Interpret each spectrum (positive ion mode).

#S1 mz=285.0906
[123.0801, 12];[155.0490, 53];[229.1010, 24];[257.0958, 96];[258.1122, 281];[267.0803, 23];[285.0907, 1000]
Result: Ion formula probably C20H13O2+. Retention 253 s.

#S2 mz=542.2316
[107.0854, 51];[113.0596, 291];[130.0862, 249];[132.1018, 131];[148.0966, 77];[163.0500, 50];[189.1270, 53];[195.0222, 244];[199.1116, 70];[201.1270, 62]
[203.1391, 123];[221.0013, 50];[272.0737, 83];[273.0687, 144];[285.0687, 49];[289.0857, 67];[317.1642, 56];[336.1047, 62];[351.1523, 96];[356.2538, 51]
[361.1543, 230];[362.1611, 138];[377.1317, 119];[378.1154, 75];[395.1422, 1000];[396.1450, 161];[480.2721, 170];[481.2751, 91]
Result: Low-mass fragments fit 148.0966 C6H14NO3+, 132.1018 C6H14NO2+, 130.0862 C6H12NO2+, 113.0596 C6H9O2+, 107.0854 C8H11+. Ranked ion formulas (unconfirmed): C28H36N3O6S+ 0.29. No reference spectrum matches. Retention 255 s.

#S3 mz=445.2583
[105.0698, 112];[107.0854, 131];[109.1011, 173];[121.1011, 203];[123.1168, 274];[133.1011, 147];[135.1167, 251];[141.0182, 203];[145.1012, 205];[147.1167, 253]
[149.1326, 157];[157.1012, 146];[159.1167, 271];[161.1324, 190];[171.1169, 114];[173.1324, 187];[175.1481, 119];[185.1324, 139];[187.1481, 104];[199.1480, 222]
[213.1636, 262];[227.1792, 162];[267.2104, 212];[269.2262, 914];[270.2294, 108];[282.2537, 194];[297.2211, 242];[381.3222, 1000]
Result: Ion formula C26H37O6+; adduct and structure open. (p = 0.94). Retention 256 s.
Peaks:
  105.0698 C8H9+
  107.0854 C8H11+
  109.1011 C8H13+
  121.1011 C9H13+
  123.1168 C9H15+
  133.1011 C10H13+
  135.1167 C10H15+
  141.0182 C6H5O4+
  145.1012 C11H13+
  147.1167 C11H15+
  149.1326 C11H17+
  157.1012 C12H13+
  159.1167 C12H15+
  161.1324 C12H17+
  171.1169 C13H15+
  173.1324 C13H17+
  175.1481 C13H19+
  185.1324 C14H17+
  187.1481 C14H19+
  199.1480 C15H19+
  213.1636 C16H21+
  227.1792 C17H23+
  267.2104 C20H27+
  269.2262 C20H29+
  297.2211 C21H29O+

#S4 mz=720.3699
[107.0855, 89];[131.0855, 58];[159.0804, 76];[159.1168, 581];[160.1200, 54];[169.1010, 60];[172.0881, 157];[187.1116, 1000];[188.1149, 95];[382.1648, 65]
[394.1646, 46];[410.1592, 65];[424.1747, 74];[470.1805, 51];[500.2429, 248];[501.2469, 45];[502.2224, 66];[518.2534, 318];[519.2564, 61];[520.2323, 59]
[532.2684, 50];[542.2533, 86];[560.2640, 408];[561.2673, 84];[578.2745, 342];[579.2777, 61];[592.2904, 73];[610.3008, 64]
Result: Ion formula probably C36H54N3O12+. Another ion of the same compound would help confirm this. (p = 0.71). Retention 257 s.
Peaks:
  107.0855 C8H11+
  131.0855 C10H11+
  159.0804 C11H11O+
  159.1168 C12H15+
  169.1010 C13H13+
  172.0881 C12H12O+•
  187.1116 C13H15O+
  382.1648 C22H24NO5+
  394.1646 C23H24NO5+
  410.1592 C23H24NO6+
  424.1747 C24H26NO6+
  470.1805 C25H28NO8+
  542.2533 C33H36NO6+
  560.2640 C33H38NO7+
  578.2745 C33H40NO8+
  592.2904 C34H42NO8+
  610.3008 C34H44NO9+

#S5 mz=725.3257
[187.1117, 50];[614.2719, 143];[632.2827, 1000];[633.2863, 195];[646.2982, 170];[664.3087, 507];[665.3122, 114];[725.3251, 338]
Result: Ion formula probably C36H50N2NaO12+. Another ion of the same compound would help confirm this. (p = 0.71). Retention 257 s.
Peaks:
  187.1117 C13H15O+
  632.2827 C34H43NNaO9+ (C2H7NO3 lost)
  646.2982 C35H45NNaO9+ (CH5NO3 lost)
  664.3087 C35H47NNaO10+ (CH3NO2 lost)
  725.3251 C36H50N2NaO12+ precursor

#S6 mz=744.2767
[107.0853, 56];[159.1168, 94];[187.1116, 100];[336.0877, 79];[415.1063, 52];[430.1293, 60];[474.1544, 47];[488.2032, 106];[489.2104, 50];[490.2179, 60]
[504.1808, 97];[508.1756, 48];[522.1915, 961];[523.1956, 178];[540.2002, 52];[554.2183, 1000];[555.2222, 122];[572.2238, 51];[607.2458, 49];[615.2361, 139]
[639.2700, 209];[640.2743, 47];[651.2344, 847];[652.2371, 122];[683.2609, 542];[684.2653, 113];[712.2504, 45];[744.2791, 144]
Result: Losses from the precursor: C5H7NO3 to 615.2361. Low-mass fragments fit 159.1168 C12H15+, 107.0853 C8H11+. No formula scored well. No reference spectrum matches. Retention 260 s.

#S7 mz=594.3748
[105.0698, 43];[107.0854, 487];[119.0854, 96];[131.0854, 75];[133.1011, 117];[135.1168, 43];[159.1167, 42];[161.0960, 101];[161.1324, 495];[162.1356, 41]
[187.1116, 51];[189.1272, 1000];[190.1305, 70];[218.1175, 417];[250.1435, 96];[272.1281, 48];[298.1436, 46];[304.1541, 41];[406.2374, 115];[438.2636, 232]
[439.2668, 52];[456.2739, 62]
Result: Low-mass fragments fit 161.1324 C12H17+, 133.1011 C10H13+, 131.0854 C10H11+, 119.0854 C9H11+, 107.0854 C8H11+. No formula scored well. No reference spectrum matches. Retention 260 s.

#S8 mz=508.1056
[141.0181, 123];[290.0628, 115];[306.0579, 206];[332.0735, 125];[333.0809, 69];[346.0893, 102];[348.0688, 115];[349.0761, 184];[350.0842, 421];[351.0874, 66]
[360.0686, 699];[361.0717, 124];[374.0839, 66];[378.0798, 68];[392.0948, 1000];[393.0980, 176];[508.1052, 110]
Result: Losses from the precursor: C6H8O6 to 332.0735. Low-mass fragments fit 141.0181 C6H5O4+. No formula scored well. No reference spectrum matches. Retention 262 s.

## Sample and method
Sample origin: Streptomyces sp.
MS platform: Q Exactive
Study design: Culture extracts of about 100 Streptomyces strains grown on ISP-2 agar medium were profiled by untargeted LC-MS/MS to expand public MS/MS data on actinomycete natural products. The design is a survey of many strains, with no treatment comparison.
Run details: time: 14 days; material: culture extract; medium: ISP-2 agar; extract: methanol; method: C18 reversed phase, positive mode DDA, Q Exactive
Title: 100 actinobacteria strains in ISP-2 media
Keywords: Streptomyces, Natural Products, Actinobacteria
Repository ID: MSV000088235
